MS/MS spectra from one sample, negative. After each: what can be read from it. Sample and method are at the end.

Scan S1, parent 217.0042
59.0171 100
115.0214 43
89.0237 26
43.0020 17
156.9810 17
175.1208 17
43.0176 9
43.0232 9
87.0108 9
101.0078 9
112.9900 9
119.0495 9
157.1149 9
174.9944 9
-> No formula scored well. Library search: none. Retention time: 3.9 min.

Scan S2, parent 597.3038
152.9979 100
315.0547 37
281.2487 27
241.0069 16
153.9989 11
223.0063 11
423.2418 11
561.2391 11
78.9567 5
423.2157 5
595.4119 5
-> The ion is C27H50O12P-. A better scan would help confirm this. Retention time: 3.9 min.

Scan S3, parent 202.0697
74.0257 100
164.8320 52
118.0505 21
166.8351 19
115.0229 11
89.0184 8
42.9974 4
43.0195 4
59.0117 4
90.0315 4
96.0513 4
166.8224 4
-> Ion formula probably C8H12NO5-. Retention time: 4.0 min.

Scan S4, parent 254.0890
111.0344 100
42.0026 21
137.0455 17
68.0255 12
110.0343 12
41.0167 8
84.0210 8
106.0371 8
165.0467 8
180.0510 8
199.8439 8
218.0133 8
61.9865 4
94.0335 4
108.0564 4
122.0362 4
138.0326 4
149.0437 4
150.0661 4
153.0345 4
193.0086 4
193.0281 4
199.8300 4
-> Ion formula probably C9H12N5O4-. A better scan would help confirm this. Much of the strong signal is not assigned to this ion. Retention time: 4.0 min.

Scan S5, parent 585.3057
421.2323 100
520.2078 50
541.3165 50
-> Mass differences fit CO2 to 541.3165. Ion formula probably C33H45O9-. The spectrum may be mixed. Retention time: 4.0 min.

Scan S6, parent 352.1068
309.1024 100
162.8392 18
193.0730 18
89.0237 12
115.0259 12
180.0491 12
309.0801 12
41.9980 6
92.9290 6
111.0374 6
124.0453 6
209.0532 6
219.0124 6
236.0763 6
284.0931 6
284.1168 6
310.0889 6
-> Mass differences fit HNCO to 309.1024. Fragments with one fitting formula: 89.0237 C3H5O3-. No formula scored well. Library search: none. Retention time: 4.0 min.

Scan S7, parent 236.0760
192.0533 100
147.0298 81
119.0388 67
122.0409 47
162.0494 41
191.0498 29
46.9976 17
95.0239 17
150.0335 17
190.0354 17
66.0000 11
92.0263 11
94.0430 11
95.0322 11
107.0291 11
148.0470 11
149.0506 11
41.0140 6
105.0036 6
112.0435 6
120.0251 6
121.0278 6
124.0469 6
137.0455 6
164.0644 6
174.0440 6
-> Mass differences fit C2H6O to 190.0354. Ion formula probably C8H14NO7-. This ion alone may not settle the call. Retention time: 4.0 min.

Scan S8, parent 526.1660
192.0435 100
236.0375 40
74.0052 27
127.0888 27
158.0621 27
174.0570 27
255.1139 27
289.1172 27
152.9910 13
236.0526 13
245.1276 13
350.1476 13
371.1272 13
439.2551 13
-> Likely formula C26H29N3O7S ([M-H]-, ion C26H28N3O7S-). Retention time: 4.0 min.
Possible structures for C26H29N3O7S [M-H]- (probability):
- CC1(C)SC(C(NC(=O)Cc2ccccc2)C(=O)O)N(C(=O)CNC(=O)Cc2ccccc2)C1C(=O)O 0.26
- something else 0.74

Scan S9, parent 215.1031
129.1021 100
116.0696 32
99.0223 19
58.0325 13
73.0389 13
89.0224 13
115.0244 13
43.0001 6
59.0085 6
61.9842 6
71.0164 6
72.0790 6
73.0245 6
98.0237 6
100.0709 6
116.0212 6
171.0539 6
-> Mass differences fit C3H2O3 to 129.1021. Likely formula C9H16N2O4 ([M-H]-, ion C9H15N2O4-). Much of the strong signal is not assigned to this ion. Retention time: 4.0 min.

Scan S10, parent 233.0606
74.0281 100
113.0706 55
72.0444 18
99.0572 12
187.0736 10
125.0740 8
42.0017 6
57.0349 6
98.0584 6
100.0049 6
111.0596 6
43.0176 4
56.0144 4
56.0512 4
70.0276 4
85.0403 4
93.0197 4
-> Likely formula C8H14N2O4S ([M-H]-, ion C8H13N2O4S-). Much of the strong signal is not assigned to this ion. Retention time: 4.0 min.

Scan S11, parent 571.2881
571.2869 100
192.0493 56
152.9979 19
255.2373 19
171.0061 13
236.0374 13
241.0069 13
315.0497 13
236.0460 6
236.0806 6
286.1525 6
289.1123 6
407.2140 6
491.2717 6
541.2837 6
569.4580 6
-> Ion formula probably C25H48O12P-. Retention time: 4.0 min.

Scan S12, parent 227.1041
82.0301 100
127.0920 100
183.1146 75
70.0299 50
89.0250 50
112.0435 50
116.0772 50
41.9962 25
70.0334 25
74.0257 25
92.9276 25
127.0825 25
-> Mass differences fit CO2 to 183.1146. Likely formula C10H16N2O4 ([M-H]-, ion C10H15N2O4-). Retention time: 4.0 min.
Possible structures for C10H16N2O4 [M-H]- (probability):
- Pyroglutamylvaline, CC(C)C(NC(=O)C1CCC(=O)N1)C(=O)O 0.20
- 1-[2-(propanoylamino)acetyl]pyrrolidine-2-carboxylic acid, CCC(=O)NCC(=O)N1CCCC1C(=O)O (in silico) 0.09
- something else 0.71

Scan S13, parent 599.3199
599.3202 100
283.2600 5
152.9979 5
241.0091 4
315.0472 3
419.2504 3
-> The ion is C27H52O12P-. A better scan would help confirm this. Retention time: 4.0 min.

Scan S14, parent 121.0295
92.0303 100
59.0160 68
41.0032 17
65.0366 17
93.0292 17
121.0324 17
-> Likely formula C7H6O2 ([M-H]-, ion C7H5O2-). Much of the strong signal is not assigned to this ion. Retention time: 4.0 min.

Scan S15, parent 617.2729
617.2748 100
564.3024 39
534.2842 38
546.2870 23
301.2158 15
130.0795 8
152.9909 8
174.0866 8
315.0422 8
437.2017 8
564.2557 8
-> Ion formula probably C27H47NaO12P-. This ion alone may not settle the call. Retention time: 4.0 min.

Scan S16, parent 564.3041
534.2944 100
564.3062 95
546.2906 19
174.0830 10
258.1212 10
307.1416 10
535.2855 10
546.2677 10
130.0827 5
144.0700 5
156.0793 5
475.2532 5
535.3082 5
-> Mass differences fit H2O to 546.2906, CH2O to 534.2944. No formula scored well. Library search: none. Retention time: 4.0 min.

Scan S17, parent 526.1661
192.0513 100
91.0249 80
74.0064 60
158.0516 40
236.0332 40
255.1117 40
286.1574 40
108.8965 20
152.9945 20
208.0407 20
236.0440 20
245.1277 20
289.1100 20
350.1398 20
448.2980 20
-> Likely formula C26H29N3O7S ([M-H]-, ion C26H28N3O7S-). A better scan would help confirm this. Retention time: 4.1 min.
Possible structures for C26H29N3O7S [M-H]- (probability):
- CC1(C)SC(C(NC(=O)Cc2ccccc2)C(=O)O)N(C(=O)CNC(=O)Cc2ccccc2)C1C(=O)O 0.19
- something else 0.81

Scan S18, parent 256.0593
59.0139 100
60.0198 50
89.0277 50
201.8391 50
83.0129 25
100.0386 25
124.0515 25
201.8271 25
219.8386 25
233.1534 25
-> Ion formula probably C8H15ClNO6-. A better scan would help confirm this. Retention time: 4.1 min.

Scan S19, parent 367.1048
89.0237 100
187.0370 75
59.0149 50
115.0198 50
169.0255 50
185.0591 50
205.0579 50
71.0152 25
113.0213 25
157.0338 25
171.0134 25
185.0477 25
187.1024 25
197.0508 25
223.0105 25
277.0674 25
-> Fragments with one fitting formula: 89.0237 C3H5O3-, 71.0152 C3H3O2-, 59.0149 C2H3O2-. No formula scored well. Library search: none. Retention time: 4.1 min.

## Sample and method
Organism or sample type: Homo sapiens
MS platform: ABI Sciex 6600 TripleTOF
Study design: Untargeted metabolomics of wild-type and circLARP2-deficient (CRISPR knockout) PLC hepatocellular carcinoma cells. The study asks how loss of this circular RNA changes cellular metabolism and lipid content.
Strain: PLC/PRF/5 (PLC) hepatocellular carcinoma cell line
Material: Cultured cells
Genotype: wild type
This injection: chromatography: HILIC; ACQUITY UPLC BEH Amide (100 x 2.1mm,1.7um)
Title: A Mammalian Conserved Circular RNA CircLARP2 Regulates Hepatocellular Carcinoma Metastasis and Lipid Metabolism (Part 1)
